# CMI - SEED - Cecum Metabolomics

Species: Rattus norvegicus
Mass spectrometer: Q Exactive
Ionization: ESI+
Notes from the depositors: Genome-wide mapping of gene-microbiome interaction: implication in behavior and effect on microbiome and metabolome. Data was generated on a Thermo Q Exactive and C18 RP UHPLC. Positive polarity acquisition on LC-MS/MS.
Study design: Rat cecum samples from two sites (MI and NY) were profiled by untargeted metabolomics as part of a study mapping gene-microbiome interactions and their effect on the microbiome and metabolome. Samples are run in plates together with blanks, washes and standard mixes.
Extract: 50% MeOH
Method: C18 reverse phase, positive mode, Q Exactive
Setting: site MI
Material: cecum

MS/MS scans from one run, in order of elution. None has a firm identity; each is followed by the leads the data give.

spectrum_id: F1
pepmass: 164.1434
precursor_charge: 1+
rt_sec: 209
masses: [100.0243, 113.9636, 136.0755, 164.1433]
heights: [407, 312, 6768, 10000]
Composition C11H18N+; not identified further. This scan alone may not settle the call.

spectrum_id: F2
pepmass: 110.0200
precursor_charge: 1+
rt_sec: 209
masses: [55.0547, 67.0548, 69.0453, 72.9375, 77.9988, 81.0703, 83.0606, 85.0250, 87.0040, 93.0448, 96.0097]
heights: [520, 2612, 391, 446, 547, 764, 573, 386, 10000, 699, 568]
Reads as magnesium adduct ion (MgC2H4N3O+). This scan alone may not settle the call.

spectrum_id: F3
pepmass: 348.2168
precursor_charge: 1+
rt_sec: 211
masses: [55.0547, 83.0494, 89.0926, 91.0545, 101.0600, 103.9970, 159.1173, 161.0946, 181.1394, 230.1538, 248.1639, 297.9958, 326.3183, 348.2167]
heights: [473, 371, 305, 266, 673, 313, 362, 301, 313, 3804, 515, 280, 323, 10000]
Ion formula probably C20H30NO4+.
Candidates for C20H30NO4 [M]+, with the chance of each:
  13% O=C(O)CCCCCCCC=Cc1cccc[n+]1CCCCC(=O)O (in silico)
  4% O=C(O)CCCCCCCC=Cc1ccc[n+](CCCCC(=O)O)c1 (in silico)
  83% not listed
Peaks:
  55.0547: C4H7+
  83.0494: C5H7O+
  91.0545: C7H7+
  101.0600: C5H9O2+
  103.9970: C2H2NO4+
  159.1173: C12H15+
  230.1538: C15H20NO+
  248.1639: C15H22NO2+
  348.2167: C20H30NO4+ (precursor)
